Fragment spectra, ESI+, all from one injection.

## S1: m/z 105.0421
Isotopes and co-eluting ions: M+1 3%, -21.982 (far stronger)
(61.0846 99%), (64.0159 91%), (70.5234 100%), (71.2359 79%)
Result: Tentative composition C4H6N2Na+. Another ion of the same compound would help confirm this. RT = 1168 s Energy setting: 53.

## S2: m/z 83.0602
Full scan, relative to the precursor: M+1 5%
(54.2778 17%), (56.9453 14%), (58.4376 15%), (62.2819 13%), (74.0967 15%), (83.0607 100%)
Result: Ion formula C4H7N2+; adduct and structure open. This scan alone may not settle the call. RT = 1171 s Energy setting: 53.

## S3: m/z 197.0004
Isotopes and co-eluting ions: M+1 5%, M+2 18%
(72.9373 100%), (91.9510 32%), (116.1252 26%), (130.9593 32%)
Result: Likely inorganic or metal-containing ion. RT = 1165 s Energy setting: 53.

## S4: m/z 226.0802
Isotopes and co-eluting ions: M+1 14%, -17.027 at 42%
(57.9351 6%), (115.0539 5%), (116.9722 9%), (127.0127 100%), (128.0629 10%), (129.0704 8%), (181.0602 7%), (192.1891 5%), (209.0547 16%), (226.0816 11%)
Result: Ion formula C12H15ClNO+; adduct and structure open. What was isolated is the M+2 isotope of that ion. RT = 1165 s Energy setting: 53.

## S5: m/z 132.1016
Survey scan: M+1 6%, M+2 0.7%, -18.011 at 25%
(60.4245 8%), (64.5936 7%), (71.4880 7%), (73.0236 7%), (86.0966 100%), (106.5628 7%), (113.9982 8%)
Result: Ion C6H14NO2+, likely [M+H]+ of C6H13NO2; structure open. Likely class: Carboxylic acids and derivatives. RT = 1168 s Energy setting: 53.
Peaks: 86.0966 C5H12N+ loss of CH2O2
Structure candidates for C6H13NO2 [M+H]+, most likely first: 0.27 Isoleucine, CCC(C)C(N)C(=O)O; 0.06 Leucine, CC(C)CC(N)C(=O)O; 0.67 other

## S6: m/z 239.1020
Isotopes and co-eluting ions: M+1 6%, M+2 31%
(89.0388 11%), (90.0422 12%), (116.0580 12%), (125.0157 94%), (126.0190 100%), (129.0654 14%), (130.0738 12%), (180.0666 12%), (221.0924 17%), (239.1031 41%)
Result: Ion formula C13H17ClNO+; adduct and structure open. What was isolated is the M+1 isotope of that ion. RT = 1168 s Energy setting: 53.

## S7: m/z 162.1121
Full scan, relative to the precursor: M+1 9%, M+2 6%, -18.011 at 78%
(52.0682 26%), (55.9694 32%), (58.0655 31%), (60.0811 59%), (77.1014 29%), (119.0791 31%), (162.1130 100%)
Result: Ion formula C7H16NO3+; adduct and structure open. RT = 1169 s Energy setting: 53.

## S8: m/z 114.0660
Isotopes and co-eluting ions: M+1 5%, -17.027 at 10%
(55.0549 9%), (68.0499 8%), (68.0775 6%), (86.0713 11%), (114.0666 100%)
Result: Ion C4H8N3O+, likely [M+H]+ of C4H7N3O; structure open. RT = 1165 s Energy setting: 53.

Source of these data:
Source: Rattus norvegicus
Acquired on: Thermo Q Exactive Orbitrap
Study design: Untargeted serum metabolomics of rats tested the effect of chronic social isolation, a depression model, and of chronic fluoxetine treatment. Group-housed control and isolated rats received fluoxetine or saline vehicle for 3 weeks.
Material: serum
Treatment: vehicle (saline)
Time: 3 weeks treatment
Health: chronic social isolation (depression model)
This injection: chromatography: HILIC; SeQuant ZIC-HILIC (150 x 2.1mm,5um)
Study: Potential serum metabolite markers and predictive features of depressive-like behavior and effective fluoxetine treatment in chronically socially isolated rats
